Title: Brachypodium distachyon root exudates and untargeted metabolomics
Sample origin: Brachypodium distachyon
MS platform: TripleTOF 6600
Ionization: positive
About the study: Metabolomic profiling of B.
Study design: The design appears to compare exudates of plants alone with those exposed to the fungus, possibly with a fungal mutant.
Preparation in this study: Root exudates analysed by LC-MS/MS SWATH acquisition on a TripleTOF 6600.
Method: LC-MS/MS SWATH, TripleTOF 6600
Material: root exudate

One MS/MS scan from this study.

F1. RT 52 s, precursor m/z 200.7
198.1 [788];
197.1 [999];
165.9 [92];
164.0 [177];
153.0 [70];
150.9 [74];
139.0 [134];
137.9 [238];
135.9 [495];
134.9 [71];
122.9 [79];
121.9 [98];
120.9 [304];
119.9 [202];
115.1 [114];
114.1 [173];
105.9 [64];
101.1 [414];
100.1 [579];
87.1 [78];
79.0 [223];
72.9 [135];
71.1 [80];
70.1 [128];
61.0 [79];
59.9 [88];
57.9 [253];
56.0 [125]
Reads as inorganic or metal-containing ion. A better scan would help confirm this. (p = 0.78)
